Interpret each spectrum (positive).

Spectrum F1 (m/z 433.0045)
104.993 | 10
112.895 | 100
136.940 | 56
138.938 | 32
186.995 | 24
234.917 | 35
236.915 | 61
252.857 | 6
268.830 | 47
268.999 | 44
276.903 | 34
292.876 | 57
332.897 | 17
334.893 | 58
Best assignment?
Likely inorganic or metal-containing ion. RT 0.4 min.

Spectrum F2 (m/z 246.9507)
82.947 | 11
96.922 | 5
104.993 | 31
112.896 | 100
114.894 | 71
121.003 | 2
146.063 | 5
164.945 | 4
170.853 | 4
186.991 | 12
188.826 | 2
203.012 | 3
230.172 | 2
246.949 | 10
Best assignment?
Likely inorganic or metal-containing ion. RT 0.4 min.

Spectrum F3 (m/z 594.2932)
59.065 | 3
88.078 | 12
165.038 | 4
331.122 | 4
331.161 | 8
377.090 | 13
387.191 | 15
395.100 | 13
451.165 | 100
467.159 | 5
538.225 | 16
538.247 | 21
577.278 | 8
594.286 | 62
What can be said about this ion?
Tentative formulas, best first: C27H48NO11S+ (score 0.18, explains 72%). RT 1.0 min.

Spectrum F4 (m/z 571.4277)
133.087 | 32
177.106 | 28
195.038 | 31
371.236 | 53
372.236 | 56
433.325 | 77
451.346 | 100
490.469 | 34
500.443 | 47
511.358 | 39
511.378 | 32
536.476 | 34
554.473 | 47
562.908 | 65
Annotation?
Small ions: 133.087 C6H13O3+. Often a marker: 133.087 (polyethylene glycol unit); isomers are possible. RT 3.8 min.

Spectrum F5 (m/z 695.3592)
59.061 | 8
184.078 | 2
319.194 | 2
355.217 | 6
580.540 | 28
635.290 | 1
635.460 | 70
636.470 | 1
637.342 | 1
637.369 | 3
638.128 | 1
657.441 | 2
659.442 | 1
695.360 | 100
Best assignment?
Best ion formula, uncertain: C35H57N2O8P2+. This ion alone may not settle the call. RT 3.1 min.

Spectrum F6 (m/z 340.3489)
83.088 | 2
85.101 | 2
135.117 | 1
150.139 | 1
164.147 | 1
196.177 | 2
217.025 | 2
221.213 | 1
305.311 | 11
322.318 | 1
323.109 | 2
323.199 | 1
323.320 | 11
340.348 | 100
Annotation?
Best ion formula, uncertain: C22H44NO+. What was isolated is the M+2 isotope of that ion. RT 4.6 min.

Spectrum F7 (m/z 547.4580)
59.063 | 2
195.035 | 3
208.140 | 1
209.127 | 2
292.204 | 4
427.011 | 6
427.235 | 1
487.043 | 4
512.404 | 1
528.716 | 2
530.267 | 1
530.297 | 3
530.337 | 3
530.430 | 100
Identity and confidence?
Tentative formulas, best first: C32H59N4O3+ (score 0.65, explains 37%). If C32H59N4O3+: assigned ions: 530.430 C32H56N3O3+, 292.204 C16H26N3O2+. RT 4.2 min.

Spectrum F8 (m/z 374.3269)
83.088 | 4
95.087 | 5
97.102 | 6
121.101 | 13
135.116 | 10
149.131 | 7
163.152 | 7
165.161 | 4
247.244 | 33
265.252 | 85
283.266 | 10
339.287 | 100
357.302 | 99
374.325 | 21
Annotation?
Neutral losses: NH3 to 357.302, C3H9NO2 to 283.266. Assigned ions: 357.302 C21H41O4+, 265.252 C18H33O+, 247.244 C18H31+, 121.101 C9H13+. Ion formula C21H44NO4+; adduct and structure open. RT 3.0 min.

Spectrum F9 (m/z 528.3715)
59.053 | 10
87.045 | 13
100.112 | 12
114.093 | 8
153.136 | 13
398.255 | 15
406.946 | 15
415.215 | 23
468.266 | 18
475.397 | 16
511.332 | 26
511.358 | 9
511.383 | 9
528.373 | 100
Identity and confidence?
Small ions: 114.093 C6H12NO+, 100.112 C6H14N+, 87.045 C4H7O2+. RT 0.6 min.

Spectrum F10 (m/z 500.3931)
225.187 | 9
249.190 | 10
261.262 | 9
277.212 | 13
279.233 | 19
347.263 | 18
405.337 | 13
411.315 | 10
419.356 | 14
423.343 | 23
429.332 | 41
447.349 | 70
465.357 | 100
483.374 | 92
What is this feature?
Neutral losses: H2O + NH3 to 465.357. Fragments: 465.357 C28H49O5+, 447.349 C28H47O4+. Best ion formula, uncertain: C28H54NO6+. RT 0.9 min.

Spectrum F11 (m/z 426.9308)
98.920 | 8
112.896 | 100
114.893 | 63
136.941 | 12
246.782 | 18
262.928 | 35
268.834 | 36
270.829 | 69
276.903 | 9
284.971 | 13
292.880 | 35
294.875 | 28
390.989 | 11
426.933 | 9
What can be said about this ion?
Likely inorganic or metal-containing ion. RT 0.4 min.

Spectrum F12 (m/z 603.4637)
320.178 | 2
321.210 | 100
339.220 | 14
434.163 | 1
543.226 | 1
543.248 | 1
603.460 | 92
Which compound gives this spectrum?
Tentative formulas, best first: C34H67O6S+ (score 0.12, explains 81%). RT 2.6 min.

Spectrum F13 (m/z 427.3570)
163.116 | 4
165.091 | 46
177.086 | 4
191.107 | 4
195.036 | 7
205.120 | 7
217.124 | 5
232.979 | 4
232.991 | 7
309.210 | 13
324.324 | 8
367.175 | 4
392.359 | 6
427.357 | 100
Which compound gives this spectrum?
Peaks explained: 217.124 C14H17O2+, 191.107 C12H15O2+, 165.091 C10H13O2+. C29H47O2+; most likely C29H46O2 as [M+H]+. No structure assigned. RT 2.7 min.

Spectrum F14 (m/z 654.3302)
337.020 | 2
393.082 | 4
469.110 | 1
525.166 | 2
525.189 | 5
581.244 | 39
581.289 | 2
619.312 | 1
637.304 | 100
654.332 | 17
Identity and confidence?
Peaks explained: 637.304 C33H51O8P2+, 581.244 C29H43O8P2+. [M+NH4]+ of C33H50O8P2; best candidate, uncertain: CC(C)(C)c1ccc(OP2(=O)OCC3(CO2)COP(=O)(Oc2ccc(C(C)(C)C)cc2C(C)(C)C)OC3)c(C(C)(C)C)c1. RT 3.1 min.
Ranked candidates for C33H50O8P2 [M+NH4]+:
  CC(C)(C)c1ccc(OP2(=O)OCC3(CO2)COP(=O)(Oc2ccc(C(C)(C)C)cc2C(C)(C)C)OC3)c(C(C)(C)C)c1, p=63%
  other, p=37%

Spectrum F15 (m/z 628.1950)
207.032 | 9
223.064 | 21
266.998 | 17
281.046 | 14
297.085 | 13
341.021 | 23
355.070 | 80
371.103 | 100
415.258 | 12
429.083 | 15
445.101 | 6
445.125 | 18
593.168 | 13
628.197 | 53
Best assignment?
Likely siloxane background ion. RT 3.9 min.

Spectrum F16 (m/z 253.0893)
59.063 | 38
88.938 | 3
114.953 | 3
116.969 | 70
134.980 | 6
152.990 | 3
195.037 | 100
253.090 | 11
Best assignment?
Ion formula C9H17O8+; adduct and structure open. May be an in-source fragment. Some main peaks are unassigned, so the spectrum may be mixed. RT 5.2 min.

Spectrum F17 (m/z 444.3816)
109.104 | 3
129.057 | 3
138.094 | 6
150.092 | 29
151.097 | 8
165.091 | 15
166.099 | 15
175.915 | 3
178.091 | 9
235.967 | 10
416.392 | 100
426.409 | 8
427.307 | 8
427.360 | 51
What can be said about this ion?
Peaks explained: 427.360 C29H47O2+, 416.392 C28H50NO+, 165.091 C10H13O2+, 150.092 C9H12NO+. Best ion formula, uncertain: C29H50NO2+. RT 5.1 min.
Ranked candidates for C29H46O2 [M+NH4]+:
  Cholesta-3,5-dien-3-ol acetate, CC(=O)OC1=CC2=CCC3C(CCC4(C)C(C(C)CCCC(C)C)CCC34)C2(C)CC1, p=7%
  Stigmast-4-ene-3,6-dione, CCC(CCC(C)C1CCC2C3CC(=O)C4=CC(=O)CCC4(C)C3CCC12C)C(C)C, p=3%
  other, p=90%

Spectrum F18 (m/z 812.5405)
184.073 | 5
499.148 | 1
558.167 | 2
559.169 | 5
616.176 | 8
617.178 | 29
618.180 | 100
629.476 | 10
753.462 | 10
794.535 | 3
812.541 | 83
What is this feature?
Best ion formula, uncertain: C42H80NNaO10P+. This ion alone may not settle the call. RT 3.7 min.

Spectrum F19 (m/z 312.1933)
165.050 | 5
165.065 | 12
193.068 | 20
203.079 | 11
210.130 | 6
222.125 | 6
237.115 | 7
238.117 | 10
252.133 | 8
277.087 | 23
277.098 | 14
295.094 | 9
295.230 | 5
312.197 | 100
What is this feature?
No confident match or formula. RT 0.5 min.

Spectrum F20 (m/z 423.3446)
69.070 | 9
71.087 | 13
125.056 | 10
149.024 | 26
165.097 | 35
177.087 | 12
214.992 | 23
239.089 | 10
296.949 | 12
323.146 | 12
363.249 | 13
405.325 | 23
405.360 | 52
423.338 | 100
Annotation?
Small ions: 69.070 C5H9+. RT 4.2 min.

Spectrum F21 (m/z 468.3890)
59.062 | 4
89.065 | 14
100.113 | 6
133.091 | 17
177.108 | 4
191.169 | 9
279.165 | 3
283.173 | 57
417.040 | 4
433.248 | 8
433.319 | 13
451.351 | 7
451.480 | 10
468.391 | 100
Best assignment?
C24H54NO7+; most likely C24H50O7 as [M+NH4]+. No structure assigned. RT 3.8 min.

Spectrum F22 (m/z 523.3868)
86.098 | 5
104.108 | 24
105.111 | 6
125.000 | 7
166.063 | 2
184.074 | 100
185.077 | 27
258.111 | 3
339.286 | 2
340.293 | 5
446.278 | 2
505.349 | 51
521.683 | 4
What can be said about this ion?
Fragments: 184.074 C5H15NO4P+, 125.000 C2H6O4P+, 104.108 C5H14NO+. A weak lead: LPC O-18:2, C26H52NO6P, [M+NH4]+. RT 1.9 min.

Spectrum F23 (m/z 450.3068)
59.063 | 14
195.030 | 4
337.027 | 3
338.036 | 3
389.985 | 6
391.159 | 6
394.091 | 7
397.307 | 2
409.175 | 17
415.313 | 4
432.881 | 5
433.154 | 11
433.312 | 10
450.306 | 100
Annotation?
Best ion formula, uncertain: C23H40N5O4+. This ion alone may not settle the call. RT 0.9 min.

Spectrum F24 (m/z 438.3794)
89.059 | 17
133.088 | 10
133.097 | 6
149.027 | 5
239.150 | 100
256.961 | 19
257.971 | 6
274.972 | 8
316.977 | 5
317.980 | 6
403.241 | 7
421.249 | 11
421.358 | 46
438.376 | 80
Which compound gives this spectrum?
Small ions: 133.097 C5H13N2O2+, 89.059 C4H9O2+. Often a marker: 89.059 (polyethylene glycol unit); isomers are possible. RT 0.2 min.

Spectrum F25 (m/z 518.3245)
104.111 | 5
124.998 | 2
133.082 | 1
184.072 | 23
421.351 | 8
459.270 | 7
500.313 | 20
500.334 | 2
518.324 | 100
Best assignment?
Probably LPC 18:3, C26H48NO7P, as [M+H]+. RT 1.3 min.

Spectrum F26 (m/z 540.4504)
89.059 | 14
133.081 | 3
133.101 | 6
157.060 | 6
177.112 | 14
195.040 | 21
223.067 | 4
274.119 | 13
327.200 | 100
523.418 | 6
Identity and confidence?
Small ions: 133.101 C10H13+, 89.059 C4H9O2+. RT 5.2 min.

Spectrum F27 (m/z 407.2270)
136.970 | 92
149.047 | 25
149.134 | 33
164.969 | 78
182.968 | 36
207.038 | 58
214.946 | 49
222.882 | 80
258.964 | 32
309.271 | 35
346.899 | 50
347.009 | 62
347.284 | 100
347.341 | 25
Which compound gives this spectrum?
Best ion formula, uncertain: C20H39O4S2+. A better scan would help confirm this. RT 4.1 min.

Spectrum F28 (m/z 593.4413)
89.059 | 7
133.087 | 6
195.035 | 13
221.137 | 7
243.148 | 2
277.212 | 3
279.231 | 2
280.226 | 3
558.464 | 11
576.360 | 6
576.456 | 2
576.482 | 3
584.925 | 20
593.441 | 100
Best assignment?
Small ions: 133.087 C6H13O3+, 89.059 C4H9O2+. Often a marker: 133.087 (polyethylene glycol unit), 89.059 (polyethylene glycol unit); isomers are possible. RT 3.7 min.

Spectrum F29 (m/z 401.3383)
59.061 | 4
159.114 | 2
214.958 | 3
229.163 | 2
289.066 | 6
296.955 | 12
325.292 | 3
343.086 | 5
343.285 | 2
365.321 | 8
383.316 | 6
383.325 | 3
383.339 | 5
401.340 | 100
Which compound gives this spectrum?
Neutral losses: 2 H2O to 365.321. Ion formula C27H45O2+; adduct and structure open. A better scan would help confirm this. RT 3.9 min.

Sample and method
Species: Homo sapiens
Method: QTOF positive mode
Clinical group: treatment-resistant depression
Treatment: electroconvulsive therapy
Material: blood plasma
Time: baseline before first ECT
Title: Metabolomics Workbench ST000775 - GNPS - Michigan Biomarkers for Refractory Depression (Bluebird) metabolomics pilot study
